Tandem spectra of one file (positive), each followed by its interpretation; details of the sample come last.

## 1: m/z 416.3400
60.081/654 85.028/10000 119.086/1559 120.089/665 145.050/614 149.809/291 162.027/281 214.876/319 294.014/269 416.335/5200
By mass alone: 119.086 C9H11+, 85.028 C4H5O2+, 60.081 C3H10N+. Retention time: 6.0 min.

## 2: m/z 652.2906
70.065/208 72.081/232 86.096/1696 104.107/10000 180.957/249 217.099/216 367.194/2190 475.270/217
By mass alone: 104.107 C5H14NO+, 86.096 C5H12N+. Retention time: 6.0 min.

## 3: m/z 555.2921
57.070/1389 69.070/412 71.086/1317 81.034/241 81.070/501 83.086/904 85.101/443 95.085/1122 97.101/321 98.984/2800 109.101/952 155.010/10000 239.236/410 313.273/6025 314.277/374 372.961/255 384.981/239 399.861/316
Probably LPI 16:0, C25H49O12P, as [M+H-H2O]+. Estimated probability 0.82. Retention time: 6.1 min.
Annotated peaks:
- 313.273: C19H37O3+
- 239.236: C16H31O+
- 155.010: C3H8O5P+
- 109.101: C8H13+
- 98.984: H4O4P+
- 95.085: C7H11+
- 85.101: C6H13+
- 83.086: C6H11+
- 81.070: C6H9+
- 71.086: C5H11+
- 69.070: C5H9+
- 57.070: C4H9+

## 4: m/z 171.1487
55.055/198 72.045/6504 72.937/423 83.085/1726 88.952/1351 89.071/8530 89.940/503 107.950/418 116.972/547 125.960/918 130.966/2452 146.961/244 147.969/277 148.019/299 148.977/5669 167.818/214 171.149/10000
[M+H]+ of C9H18N2O; best candidate, uncertain: 3-Cyclohexyl-1,1-dimethylurea, CN(C)C(=O)NC1CCCCC1. Estimated probability 0.59. Retention time: 6.1 min.
Candidates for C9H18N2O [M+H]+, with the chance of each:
- 3-Cyclohexyl-1,1-dimethylurea, CN(C)C(=O)NC1CCCCC1, p=0.59
- something else, p=0.41
Annotated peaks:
- 171.149: C9H19N2O+ precursor
- 89.071: C3H9N2O+ (loss of C6H10)
- 83.085: C6H11+ (loss of C3H8N2O)
- 72.045: C3H6NO+ (loss of C6H13N)

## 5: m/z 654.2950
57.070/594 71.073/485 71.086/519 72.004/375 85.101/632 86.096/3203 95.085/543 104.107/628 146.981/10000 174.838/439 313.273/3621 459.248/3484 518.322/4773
By mass alone: 104.107 C5H14NO+, 95.085 C7H11+, 86.096 C5H12N+, 85.101 C6H13+, 71.086 C5H11+, 57.070 C4H9+. Retention time: 6.1 min.

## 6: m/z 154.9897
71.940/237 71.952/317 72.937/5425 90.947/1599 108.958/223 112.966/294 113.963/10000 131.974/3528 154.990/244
Reads as inorganic or metal-containing ion. Estimated probability 0.80. Retention time: 6.1 min.

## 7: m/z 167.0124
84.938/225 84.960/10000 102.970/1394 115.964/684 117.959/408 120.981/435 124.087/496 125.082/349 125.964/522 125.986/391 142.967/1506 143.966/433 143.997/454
Reads as inorganic or metal-containing ion. Estimated probability 0.80. Retention time: 6.1 min.

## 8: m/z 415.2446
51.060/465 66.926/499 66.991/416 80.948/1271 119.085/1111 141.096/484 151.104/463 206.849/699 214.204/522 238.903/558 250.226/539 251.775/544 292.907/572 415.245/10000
Ion formula probably C23H36NaO5+. This scan alone may not settle the call. Retention time: 6.1 min.

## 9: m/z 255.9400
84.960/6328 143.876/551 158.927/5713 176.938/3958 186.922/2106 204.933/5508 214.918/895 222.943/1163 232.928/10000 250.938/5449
Reads as inorganic or metal-containing ion. Estimated probability 0.80. Retention time: 6.2 min.

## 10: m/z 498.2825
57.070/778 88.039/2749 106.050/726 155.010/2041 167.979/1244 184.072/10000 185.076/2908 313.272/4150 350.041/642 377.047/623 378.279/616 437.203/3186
A weak lead: LPS 16:0, C22H44NO9P, [M+H]+. Estimated probability 0.62. Retention time: 6.2 min.
Annotated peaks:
- 313.272: C19H37O3+ (loss of C3H8NO6P)
- 184.072: C5H15NO4P+
- 155.010: C3H8O5P+
- 106.050: C3H8NO3+
- 88.039: C3H6NO2+
- 57.070: C4H9+

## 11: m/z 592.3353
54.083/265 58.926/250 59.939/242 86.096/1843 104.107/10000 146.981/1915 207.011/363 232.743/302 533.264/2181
A weak lead: LPC 22:5, C30H52NO7P, [M+Na]+. Estimated probability 0.57. Retention time: 6.2 min.
Annotated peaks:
- 533.264: C27H43NaO7P+ (loss of C3H9N)
- 146.981: C2H5NaO4P+
- 104.107: C5H14NO+
- 86.096: C5H12N+

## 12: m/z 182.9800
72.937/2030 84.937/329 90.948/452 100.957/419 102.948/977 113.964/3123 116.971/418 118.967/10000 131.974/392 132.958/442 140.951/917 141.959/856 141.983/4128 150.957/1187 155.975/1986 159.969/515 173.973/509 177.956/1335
Reads as inorganic or metal-containing ion. Estimated probability 0.80. Retention time: 6.2 min.

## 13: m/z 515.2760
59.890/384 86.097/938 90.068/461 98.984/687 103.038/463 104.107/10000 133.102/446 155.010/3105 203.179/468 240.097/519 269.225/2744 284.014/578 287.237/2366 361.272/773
Ion formula probably C26H44O8P+. This scan alone may not settle the call. Much of the strong signal is not assigned to this ion. Retention time: 6.2 min.

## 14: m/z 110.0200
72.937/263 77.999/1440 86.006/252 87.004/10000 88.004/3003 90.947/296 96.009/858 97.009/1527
Probably not a sample metabolite as such: magnesium adduct ion, MgC2H4N3O+. This scan alone may not settle the call. Estimated probability 0.89. Retention time: 6.2 min.

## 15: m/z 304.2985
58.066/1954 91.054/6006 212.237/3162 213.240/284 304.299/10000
[M]+ of C21H38N; probably Benzododecinium, CCCCCCCCCCCC[N+](C)(C)Cc1ccccc1 or a near isomer. Estimated probability 0.76. Retention time: 6.2 min.
Candidates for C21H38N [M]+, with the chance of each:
- Benzododecinium, CCCCCCCCCCCC[N+](C)(C)Cc1ccccc1, p=0.76
- something else, p=0.24
Annotated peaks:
- 304.299: C21H38N+ precursor
- 212.237: C14H30N+ (loss of C7H8)
- 91.054: C7H7+
- 58.066: C3H8N+

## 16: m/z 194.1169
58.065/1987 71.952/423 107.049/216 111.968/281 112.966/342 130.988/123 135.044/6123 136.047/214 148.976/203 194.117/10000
[M]+ of C11H16NO2; best candidate, uncertain: (4-carboxyphenyl)methyl-trimethylazanium, C[N+](C)(C)Cc1ccc(C(=O)O)cc1. Estimated probability 0.57. Retention time: 6.2 min.
Candidates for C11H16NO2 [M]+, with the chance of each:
- (4-carboxyphenyl)methyl-trimethylazanium, C[N+](C)(C)Cc1ccc(C(=O)O)cc1, p=0.57
- (3-carboxyphenyl)methyl-trimethylazanium, C[N+](C)(C)Cc1cccc(C(=O)O)c1, p=0.06
- something else, p=0.37
Annotated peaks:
- 194.117: C11H16NO2+ precursor
- 135.044: C8H7O2+ (loss of C3H9N)
- 58.065: C3H8N+ (loss of C8H8O2)

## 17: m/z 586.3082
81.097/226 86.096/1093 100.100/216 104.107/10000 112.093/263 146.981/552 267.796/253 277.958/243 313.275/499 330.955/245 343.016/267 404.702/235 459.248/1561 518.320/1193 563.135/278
By mass alone: 104.107 C5H14NO+, 86.096 C5H12N+. Retention time: 6.2 min.

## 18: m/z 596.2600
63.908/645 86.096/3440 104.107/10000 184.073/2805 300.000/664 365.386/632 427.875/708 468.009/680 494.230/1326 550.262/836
By mass alone: 104.107 C5H14NO+, 86.096 C5H12N+. Retention time: 6.2 min.

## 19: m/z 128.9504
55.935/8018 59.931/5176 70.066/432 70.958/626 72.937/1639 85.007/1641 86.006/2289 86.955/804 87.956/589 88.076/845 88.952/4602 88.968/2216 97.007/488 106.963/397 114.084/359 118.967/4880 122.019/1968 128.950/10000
Reads as inorganic or metal-containing ion. Estimated probability 0.80. Retention time: 6.3 min.

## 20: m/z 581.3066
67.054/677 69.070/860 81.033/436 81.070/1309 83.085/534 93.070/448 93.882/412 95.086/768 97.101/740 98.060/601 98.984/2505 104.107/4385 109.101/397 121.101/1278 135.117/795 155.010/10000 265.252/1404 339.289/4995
A weak lead: LPI 18:1, C27H51O12P, [M+H-H2O]+. Estimated probability 0.53. Retention time: 6.3 min.
Annotated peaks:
- 339.289: C21H39O3+
- 265.252: C18H33O+
- 155.010: C3H8O5P+
- 135.117: C10H15+
- 121.101: C9H13+
- 98.984: H4O4P+
- 97.101: C7H13+
- 95.086: C7H11+
- 93.070: C7H9+
- 83.085: C6H11+
- 81.070: C6H9+
- 81.033: C5H5O+
- 69.070: C5H9+
- 67.054: C5H7+

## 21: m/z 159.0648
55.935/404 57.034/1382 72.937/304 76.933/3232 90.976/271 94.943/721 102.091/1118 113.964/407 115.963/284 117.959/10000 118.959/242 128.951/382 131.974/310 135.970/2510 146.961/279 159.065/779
Ion formula probably C7H11O4+. This scan alone may not settle the call. Much of the strong signal is not assigned to this ion. Retention time: 6.3 min.

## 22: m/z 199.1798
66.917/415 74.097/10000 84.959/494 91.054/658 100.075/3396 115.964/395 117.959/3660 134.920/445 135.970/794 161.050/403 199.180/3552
Likely formula C11H22N2O ([M+H]+, ion C11H23N2O+). Likely class: Organic carbonic acids and derivatives. Estimated probability 0.75. Retention time: 6.3 min.
Candidates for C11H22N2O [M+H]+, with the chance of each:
- 3-cyclohexyl-1,1-diethylurea, CCN(CC)C(=O)NC1CCCCC1, p=0.49
- something else, p=0.51
Annotated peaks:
- 199.180: C11H23N2O+ precursor
- 100.075: C5H10NO+ (loss of C6H13N)
- 91.054: C7H7+ (loss of C4H16N2O)
- 74.097: C4H12N+ (loss of C7H11NO)

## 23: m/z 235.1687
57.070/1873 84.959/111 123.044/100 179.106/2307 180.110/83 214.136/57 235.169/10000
Likely 3,5-Ditert-butyl-4-hydroxybenzaldehyde, CC(C)(C)c1cc(C=O)cc(C(C)(C)C)c1O (C15H22O2, [M+H]+). Estimated probability 0.88. Retention time: 6.3 min.
Candidates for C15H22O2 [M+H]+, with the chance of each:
- 3,5-Ditert-butyl-4-hydroxybenzaldehyde, CC(C)(C)c1cc(C=O)cc(C(C)(C)C)c1O, p=0.88
- 3,5-Di-tert-butylsalicylaldehyde, CC(C)(C)c1cc(C=O)c(O)c(C(C)(C)C)c1, p=0.06
- something else, p=0.06
Annotated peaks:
- 235.169: C15H23O2+ precursor
- 179.106: C11H15O2+ (piece *c1cc(C=O)cc(C(C)(C)C)c1O)
- 123.044: C7H7O2+ (loss of C8H16)
- 57.070: C4H9+ (piece *C(C)(C)C)

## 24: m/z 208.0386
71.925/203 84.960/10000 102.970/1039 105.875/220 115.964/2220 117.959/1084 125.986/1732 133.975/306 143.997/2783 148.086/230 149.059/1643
Probably not a sample metabolite as such: calcium adduct ion, CaC7H10N3O2+. Estimated probability 0.80. Retention time: 6.3 min.

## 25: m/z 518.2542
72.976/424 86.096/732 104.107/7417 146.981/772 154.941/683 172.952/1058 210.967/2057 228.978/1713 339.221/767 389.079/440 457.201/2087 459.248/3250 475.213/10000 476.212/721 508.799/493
By mass alone: 104.107 C5H14NO+, 86.096 C5H12N+. Retention time: 6.4 min.

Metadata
Sample origin: Mus musculus
Mass spectrometer: Q Exactive
Preparation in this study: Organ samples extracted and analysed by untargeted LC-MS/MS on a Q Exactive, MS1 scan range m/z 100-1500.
Sex: female
Project: ABX 3D Mouse Plates 22-28
Tags: 3DMouse
Accession: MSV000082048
